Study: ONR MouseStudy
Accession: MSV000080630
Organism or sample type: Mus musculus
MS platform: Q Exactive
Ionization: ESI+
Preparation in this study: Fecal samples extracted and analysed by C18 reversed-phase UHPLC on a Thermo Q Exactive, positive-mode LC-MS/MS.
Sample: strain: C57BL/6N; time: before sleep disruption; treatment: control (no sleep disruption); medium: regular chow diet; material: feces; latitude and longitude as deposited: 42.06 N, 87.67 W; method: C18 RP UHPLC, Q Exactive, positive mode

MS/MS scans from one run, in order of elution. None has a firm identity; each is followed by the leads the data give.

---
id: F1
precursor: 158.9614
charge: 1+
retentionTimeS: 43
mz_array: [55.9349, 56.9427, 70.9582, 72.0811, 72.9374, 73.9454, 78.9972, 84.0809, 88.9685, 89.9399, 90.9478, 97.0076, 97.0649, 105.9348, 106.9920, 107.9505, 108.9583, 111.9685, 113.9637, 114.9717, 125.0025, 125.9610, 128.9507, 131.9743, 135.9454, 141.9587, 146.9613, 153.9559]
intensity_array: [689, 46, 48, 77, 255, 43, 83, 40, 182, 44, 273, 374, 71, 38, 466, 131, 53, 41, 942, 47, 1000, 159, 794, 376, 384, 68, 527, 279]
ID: Reads as inorganic or metal-containing ion. Estimated probability 0.80.

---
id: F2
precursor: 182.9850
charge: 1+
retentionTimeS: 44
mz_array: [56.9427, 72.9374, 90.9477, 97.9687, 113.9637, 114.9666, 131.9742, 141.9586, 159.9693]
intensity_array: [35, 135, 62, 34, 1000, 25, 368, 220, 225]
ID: Reads as inorganic or metal-containing ion. Estimated probability 0.80.

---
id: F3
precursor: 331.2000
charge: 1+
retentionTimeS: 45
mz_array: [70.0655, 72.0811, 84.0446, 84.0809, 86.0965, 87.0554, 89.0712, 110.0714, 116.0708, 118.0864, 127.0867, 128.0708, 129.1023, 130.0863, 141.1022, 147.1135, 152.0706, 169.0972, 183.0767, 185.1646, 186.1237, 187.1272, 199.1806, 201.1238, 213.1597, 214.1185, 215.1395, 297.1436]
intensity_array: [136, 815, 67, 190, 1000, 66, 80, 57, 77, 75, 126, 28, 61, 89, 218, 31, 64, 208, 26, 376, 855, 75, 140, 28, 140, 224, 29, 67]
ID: [M+H]+ of C14H26N4O5; a weak lead is Asn-Val-Val, CC(C)C(NC(=O)C(NC(=O)C(N)CC(N)=O)C(C)C)C(=O)O or something close to it. Estimated probability 0.52.
Possible structures for C14H26N4O5 [M+H]+ (probability): Asn-Val-Val, CC(C)C(NC(=O)C(NC(=O)C(N)CC(N)=O)C(C)C)C(=O)O (0.37); not listed (0.63)
Fragment ions: m/z 214.1185 C9H16N3O3+; m/z 213.1597 C11H21N2O2+; m/z 199.1806 C11H23N2O+; m/z 186.1237 C8H16N3O2+; m/z 185.1646 C10H21N2O+; m/z 169.0972 C8H13N2O2+; m/z 152.0706 C8H10NO2+; m/z 141.1022 C7H13N2O+; m/z 130.0863 C6H12NO2+; m/z 129.1023 C6H13N2O+; m/z 127.0867 C6H11N2O+; m/z 118.0864 C5H12NO2+; m/z 116.0708 C5H10NO2+; m/z 110.0714 C5H8N3+; m/z 89.0712 C3H9N2O+; m/z 87.0554 C3H7N2O+; m/z 86.0965 C5H12N+; m/z 84.0809 C5H10N+; m/z 84.0446 C4H6NO+; m/z 72.0811 C4H10N+; m/z 70.0655 C4H8N+

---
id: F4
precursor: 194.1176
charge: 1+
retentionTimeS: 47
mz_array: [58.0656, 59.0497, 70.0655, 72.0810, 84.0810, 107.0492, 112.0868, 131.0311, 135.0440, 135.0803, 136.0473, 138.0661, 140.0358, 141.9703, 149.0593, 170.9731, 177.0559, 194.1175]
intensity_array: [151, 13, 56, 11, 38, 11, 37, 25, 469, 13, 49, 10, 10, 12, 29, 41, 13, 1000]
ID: Likely formula C11H16NO2 ([M]+, ion C11H16NO2+). Estimated probability 0.82.
Possible structures for C11H16NO2 [M]+ (probability): (4-carboxyphenyl)methyl-trimethylazanium, C[N+](C)(C)Cc1ccc(C(=O)O)cc1 (0.54); (3-carboxyphenyl)methyl-trimethylazanium, C[N+](C)(C)Cc1cccc(C(=O)O)c1 (0.06); not listed (0.40)
Fragment ions: m/z 194.1175 C11H16NO2+ precursor; m/z 149.0593 C9H9O2+; m/z 135.0440 C8H7O2+; m/z 84.0810 C5H10N+; m/z 70.0655 C4H8N+; m/z 58.0656 C3H8N+

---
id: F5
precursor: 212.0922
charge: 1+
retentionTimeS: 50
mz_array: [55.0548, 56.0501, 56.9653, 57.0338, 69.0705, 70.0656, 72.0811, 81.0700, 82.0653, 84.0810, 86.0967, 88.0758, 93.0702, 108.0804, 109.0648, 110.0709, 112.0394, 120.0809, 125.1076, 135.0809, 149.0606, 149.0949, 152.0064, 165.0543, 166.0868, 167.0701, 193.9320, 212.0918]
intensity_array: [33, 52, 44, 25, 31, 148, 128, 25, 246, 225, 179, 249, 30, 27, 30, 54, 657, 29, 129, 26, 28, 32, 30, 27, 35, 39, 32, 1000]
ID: Likely formula C10H13NO4 ([M+H]+, ion C10H14NO4+). Estimated probability 0.71.
Fragment ions: m/z 212.0918 C10H14NO4+ precursor; m/z 167.0701 C9H11O3+; m/z 166.0868 C9H12NO2+; m/z 165.0543 C9H9O3+; m/z 149.0606 C9H9O2+; m/z 120.0809 C8H10N+; m/z 112.0394 C5H6NO2+; m/z 109.0648 C7H9O+; m/z 108.0804 C7H10N+; m/z 93.0702 C7H9+; m/z 88.0758 C4H10NO+; m/z 84.0810 C5H10N+; m/z 82.0653 C5H8N+; m/z 72.0811 C4H10N+; m/z 70.0656 C4H8N+; m/z 69.0705 C5H9+; m/z 56.0501 C3H6N+; m/z 55.0548 C4H7+

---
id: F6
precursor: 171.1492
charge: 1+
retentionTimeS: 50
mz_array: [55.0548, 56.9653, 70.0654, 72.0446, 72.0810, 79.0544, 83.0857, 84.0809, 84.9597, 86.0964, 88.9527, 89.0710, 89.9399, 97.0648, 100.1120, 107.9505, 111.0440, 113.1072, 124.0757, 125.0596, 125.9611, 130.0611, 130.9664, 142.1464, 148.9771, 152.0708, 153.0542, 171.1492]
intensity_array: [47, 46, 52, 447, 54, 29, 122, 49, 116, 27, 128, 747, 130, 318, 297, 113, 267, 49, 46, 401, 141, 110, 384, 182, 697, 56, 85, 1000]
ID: Likely formula C9H18N2O ([M+H]+, ion C9H19N2O+).

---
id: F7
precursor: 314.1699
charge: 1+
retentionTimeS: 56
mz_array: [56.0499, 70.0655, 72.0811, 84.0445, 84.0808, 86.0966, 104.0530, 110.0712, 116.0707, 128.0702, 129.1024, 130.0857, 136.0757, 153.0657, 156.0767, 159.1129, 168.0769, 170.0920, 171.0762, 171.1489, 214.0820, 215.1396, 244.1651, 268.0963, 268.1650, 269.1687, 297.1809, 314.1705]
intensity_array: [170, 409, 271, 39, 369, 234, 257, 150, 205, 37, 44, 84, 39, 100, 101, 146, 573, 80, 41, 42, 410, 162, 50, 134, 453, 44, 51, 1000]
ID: Ion formula probably C14H24N3O5+. This scan alone may not settle the call. Estimated probability 0.66.
Fragment ions: m/z 314.1705 C14H24N3O5+ precursor; m/z 268.1650 C13H22N3O3+; m/z 244.1651 C11H22N3O3+; m/z 215.1396 C10H19N2O3+; m/z 214.0820 C8H12N3O4+; m/z 171.1489 C9H19N2O+; m/z 171.0762 C7H11N2O3+; m/z 170.0920 C7H12N3O2+; m/z 168.0769 C7H10N3O2+; m/z 159.1129 C7H15N2O2+; m/z 156.0767 C6H10N3O2+; m/z 153.0657 C7H9N2O2+; m/z 136.0757 C8H10NO+; m/z 130.0857 C6H12NO2+; m/z 129.1024 C6H13N2O+; m/z 128.0702 C6H10NO2+; m/z 116.0707 C5H10NO2+; m/z 110.0712 C5H8N3+; m/z 86.0966 C5H12N+; m/z 84.0808 C5H10N+; m/z 84.0445 C4H6NO+; m/z 72.0811 C4H10N+; m/z 70.0655 C4H8N+; m/z 56.0499 C3H6N+

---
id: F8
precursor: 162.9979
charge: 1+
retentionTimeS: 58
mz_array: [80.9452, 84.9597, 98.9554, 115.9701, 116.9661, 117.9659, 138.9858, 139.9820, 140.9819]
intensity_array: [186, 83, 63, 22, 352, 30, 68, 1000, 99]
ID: Reads as inorganic or metal-containing ion. Estimated probability 0.80.

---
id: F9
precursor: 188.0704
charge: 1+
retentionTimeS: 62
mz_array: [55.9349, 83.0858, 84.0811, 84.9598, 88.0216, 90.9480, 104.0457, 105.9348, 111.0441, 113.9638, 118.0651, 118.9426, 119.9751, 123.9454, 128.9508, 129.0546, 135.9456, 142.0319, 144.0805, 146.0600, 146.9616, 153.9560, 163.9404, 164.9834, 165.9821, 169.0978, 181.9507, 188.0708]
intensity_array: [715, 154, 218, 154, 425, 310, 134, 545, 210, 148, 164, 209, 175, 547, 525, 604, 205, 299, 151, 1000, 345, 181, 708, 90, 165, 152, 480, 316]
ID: Ion formula probably C11H10NO2+. Much of the strong signal is not assigned to this ion.

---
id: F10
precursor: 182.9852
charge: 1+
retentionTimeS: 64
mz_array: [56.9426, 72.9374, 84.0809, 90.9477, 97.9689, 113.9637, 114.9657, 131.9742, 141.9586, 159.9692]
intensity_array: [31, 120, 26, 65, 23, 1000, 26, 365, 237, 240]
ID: Reads as inorganic or metal-containing ion. Estimated probability 0.80.

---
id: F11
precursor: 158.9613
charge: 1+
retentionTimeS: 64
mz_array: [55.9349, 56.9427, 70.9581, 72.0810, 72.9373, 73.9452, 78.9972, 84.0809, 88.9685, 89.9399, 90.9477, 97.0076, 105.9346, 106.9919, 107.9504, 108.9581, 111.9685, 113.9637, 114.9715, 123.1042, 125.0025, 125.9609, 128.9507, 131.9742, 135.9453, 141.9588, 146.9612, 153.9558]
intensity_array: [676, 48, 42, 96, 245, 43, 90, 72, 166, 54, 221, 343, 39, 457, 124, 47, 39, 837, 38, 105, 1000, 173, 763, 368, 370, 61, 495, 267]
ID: Reads as inorganic or metal-containing ion. Estimated probability 0.80.

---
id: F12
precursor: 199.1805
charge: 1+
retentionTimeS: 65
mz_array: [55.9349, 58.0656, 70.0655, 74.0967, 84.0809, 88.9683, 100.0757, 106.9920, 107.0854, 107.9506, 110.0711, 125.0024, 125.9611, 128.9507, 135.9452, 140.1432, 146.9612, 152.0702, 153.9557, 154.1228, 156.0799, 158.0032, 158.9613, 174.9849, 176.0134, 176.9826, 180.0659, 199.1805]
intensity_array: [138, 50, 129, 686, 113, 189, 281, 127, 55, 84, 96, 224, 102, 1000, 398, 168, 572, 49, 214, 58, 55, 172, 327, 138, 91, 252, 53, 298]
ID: Likely formula C11H22N2O ([M+H]+, ion C11H23N2O+). Much of the strong signal is not assigned to this ion.

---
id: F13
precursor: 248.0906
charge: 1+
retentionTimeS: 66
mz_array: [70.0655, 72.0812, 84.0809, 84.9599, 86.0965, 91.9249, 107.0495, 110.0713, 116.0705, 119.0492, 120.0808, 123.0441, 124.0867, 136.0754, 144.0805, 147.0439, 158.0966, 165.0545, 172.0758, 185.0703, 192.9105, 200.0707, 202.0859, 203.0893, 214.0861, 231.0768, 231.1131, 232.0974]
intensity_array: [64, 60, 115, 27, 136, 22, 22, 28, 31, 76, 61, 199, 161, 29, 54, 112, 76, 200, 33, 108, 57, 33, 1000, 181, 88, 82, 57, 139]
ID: Likely formula C13H13NO4 ([M+H]+, ion C13H14NO4+). Estimated probability 0.82.
Possible structures for C13H13NO4 [M+H]+ (probability): 2-(but-2-ynoylamino)-3-(4-hydroxyphenyl)propanoic acid, CC#CC(=O)NC(Cc1ccc(O)cc1)C(=O)O (0.40); not listed (0.60)
Fragment ions: m/z 202.0859 C12H12NO2+; m/z 165.0545 C9H9O3+; m/z 158.0966 C11H12N+; m/z 147.0439 C9H7O2+; m/z 144.0805 C10H10N+; m/z 123.0441 C7H7O2+; m/z 120.0808 C8H10N+; m/z 119.0492 C8H7O+; m/z 84.0809 C5H10N+; m/z 70.0655 C4H8N+

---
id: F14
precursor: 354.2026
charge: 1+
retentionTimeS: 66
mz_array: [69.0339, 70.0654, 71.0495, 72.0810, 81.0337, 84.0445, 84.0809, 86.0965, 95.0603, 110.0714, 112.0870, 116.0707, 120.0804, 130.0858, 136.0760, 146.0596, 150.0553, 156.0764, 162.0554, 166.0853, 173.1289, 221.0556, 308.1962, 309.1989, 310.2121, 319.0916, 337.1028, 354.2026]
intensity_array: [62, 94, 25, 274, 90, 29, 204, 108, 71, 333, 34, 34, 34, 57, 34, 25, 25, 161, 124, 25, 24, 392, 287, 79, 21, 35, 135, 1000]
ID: Ion formula probably C17H28N3O5+. This scan alone may not settle the call. Estimated probability 0.61.
Fragment ions: m/z 354.2026 C17H28N3O5+ precursor; m/z 310.2121 C16H28N3O3+; m/z 308.1962 C16H26N3O3+; m/z 173.1289 C8H17N2O2+; m/z 166.0853 C9H12NO2+; m/z 162.0554 C9H8NO2+; m/z 156.0764 C6H10N3O2+; m/z 150.0553 C8H8NO2+; m/z 146.0596 C9H8NO+; m/z 136.0760 C8H10NO+; m/z 130.0858 C6H12NO2+; m/z 120.0804 C8H10N+; m/z 116.0707 C5H10NO2+; m/z 112.0870 C5H10N3+; m/z 110.0714 C5H8N3+; m/z 95.0603 C5H7N2+; m/z 86.0965 C5H12N+; m/z 84.0809 C5H10N+; m/z 84.0445 C4H6NO+; m/z 81.0337 C5H5O+; m/z 72.0810 C4H10N+; m/z 71.0495 C4H7O+; m/z 70.0654 C4H8N+; m/z 69.0339 C4H5O+

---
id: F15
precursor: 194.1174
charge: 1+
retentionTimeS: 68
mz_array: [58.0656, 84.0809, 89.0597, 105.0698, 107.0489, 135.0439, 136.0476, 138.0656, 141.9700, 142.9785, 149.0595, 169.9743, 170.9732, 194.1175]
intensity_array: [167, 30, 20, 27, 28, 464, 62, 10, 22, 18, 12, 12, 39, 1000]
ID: Likely formula C11H16NO2 ([M]+, ion C11H16NO2+). Estimated probability 0.84.
Possible structures for C11H16NO2 [M]+ (probability): (4-carboxyphenyl)methyl-trimethylazanium, C[N+](C)(C)Cc1ccc(C(=O)O)cc1 (0.55); (3-carboxyphenyl)methyl-trimethylazanium, C[N+](C)(C)Cc1cccc(C(=O)O)c1 (0.06); not listed (0.39)
Fragment ions: m/z 194.1175 C11H16NO2+ precursor; m/z 135.0439 C8H7O2+; m/z 107.0489 C7H7O+; m/z 105.0698 C8H9+; m/z 84.0809 C5H10N+; m/z 58.0656 C3H8N+

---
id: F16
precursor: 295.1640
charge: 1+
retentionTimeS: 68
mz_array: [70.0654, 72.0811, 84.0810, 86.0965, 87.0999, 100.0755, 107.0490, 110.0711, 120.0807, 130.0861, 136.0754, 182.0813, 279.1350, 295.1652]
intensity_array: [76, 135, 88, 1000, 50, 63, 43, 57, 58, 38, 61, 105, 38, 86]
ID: [M+H]+ of C15H22N2O4; probably H-Leu-Tyr-OH, CC(C)CC(N)C(=O)NC(Cc1ccc(O)cc1)C(=O)O or a near isomer. Estimated probability 0.83.
Possible structures for C15H22N2O4 [M+H]+ (probability): Ile-Tyr, CCC(C)C(N)C(=O)NC(Cc1ccc(O)cc1)C(=O)O (0.27); H-Leu-Tyr-OH, CC(C)CC(N)C(=O)NC(Cc1ccc(O)cc1)C(=O)O (0.11); not listed (0.62)
Fragment ions: m/z 295.1652 C15H23N2O4+ precursor; m/z 182.0813 C9H12NO3+; m/z 136.0754 C8H10NO+; m/z 120.0807 C8H10N+; m/z 107.0490 C7H7O+; m/z 100.0755 C5H10NO+; m/z 86.0965 C5H12N+; m/z 84.0810 C5H10N+; m/z 72.0811 C4H10N+; m/z 70.0654 C4H8N+

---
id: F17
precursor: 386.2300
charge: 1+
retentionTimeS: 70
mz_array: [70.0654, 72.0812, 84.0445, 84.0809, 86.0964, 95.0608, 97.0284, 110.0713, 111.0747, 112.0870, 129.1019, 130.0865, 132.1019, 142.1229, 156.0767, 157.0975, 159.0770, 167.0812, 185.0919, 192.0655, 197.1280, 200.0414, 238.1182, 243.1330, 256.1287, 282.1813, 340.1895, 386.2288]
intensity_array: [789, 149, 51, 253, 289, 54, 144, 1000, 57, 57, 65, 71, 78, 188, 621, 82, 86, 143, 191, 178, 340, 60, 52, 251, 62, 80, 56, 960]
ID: Ion formula probably C18H32N3O6+. This scan alone may not settle the call. Estimated probability 0.57.
Fragment ions: m/z 386.2288 C18H32N3O6+ precursor; m/z 282.1813 C14H24N3O3+; m/z 256.1287 C11H18N3O4+; m/z 243.1330 C11H19N2O4+; m/z 238.1182 C11H16N3O3+; m/z 197.1280 C10H17N2O2+; m/z 192.0655 C10H10NO3+; m/z 185.0919 C8H13N2O3+; m/z 167.0812 C8H11N2O2+; m/z 159.0770 C6H11N2O3+; m/z 157.0975 C7H13N2O2+; m/z 156.0767 C6H10N3O2+; m/z 142.1229 C8H16NO+; m/z 132.1019 C6H14NO2+; m/z 130.0865 C6H12NO2+; m/z 129.1019 C6H13N2O+; m/z 112.0870 C5H10N3+; m/z 110.0713 C5H8N3+; m/z 97.0284 C5H5O2+; m/z 95.0608 C5H7N2+; m/z 86.0964 C5H12N+; m/z 84.0809 C5H10N+; m/z 84.0445 C4H6NO+; m/z 72.0812 C4H10N+; m/z 70.0654 C4H8N+

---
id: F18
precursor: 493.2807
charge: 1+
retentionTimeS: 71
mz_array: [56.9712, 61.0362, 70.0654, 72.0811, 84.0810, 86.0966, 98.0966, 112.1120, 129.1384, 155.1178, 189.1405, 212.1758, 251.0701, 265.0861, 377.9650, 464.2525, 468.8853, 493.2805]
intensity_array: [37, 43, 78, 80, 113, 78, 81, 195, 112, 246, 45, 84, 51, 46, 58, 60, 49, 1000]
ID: [M+H]+ of C28H36N4O4; a weak lead is O=C1C2c3cc(ccc3OC2c2ccc(O)cc2)C2CC(O)=NCCCN1CCCCNCCCN2 or something close to it. Likely class: 2-arylbenzofuran flavonoids. Estimated probability 0.52.
Possible structures for C28H36N4O4 [M+H]+ (probability): O=C1C2c3cc(ccc3OC2c2ccc(O)cc2)C2CC(O)=NCCCN1CCCCNCCCN2 (0.36); O=C1CC2NCCCNCCCCN(CCCN1)C(=O)C1c3c(cccc32)OC1c1ccc(O)cc1 (0.12); O=C1CC2NCCCNCCCCN(CCCN1)C(=O)C=Cc1ccc(O)c(c1)Oc1ccc2cc1 (0.09); O=C1CC2NCCCCNCCCN(CCCN1)C(=O)C1c3cc2ccc3OC1c1ccc(O)cc1 (0.06); not listed (0.37)
Fragment ions: m/z 493.2805 C28H37N4O4+ precursor; m/z 464.2525 C27H34N3O4+; m/z 265.0861 C17H13O3+; m/z 251.0701 C16H11O3+; m/z 212.1758 C11H22N3O+; m/z 155.1178 C8H15N2O+; m/z 129.1384 C7H17N2+; m/z 112.1120 C7H14N+; m/z 98.0966 C6H12N+; m/z 86.0966 C5H12N+; m/z 84.0810 C5H10N+; m/z 72.0811 C4H10N+; m/z 70.0654 C4H8N+

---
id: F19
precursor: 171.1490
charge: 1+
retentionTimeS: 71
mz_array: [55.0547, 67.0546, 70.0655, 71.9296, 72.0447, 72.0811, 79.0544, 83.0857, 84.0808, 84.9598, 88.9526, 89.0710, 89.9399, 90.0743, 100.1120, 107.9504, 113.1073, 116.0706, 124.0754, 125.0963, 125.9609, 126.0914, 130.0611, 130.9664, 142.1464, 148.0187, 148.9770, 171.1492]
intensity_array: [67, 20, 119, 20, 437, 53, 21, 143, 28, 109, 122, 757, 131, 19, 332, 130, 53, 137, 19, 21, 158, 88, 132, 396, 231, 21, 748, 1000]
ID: [M+H]+ of C9H18N2O; a weak lead is 3-Cyclohexyl-1,1-dimethylurea, CN(C)C(=O)NC1CCCCC1 or something close to it. Estimated probability 0.63.
Possible structures for C9H18N2O [M+H]+ (probability): 3-Cyclohexyl-1,1-dimethylurea, CN(C)C(=O)NC1CCCCC1 (0.29); not listed (0.71)
Fragment ions: m/z 171.1492 C9H19N2O+ precursor; m/z 126.0914 C7H12NO+; m/z 113.1073 C6H13N2+; m/z 100.1120 C6H14N+; m/z 89.0710 C3H9N2O+; m/z 83.0857 C6H11+; m/z 72.0811 C4H10N+; m/z 72.0447 C3H6NO+; m/z 70.0655 C4H8N+; m/z 55.0547 C4H7+
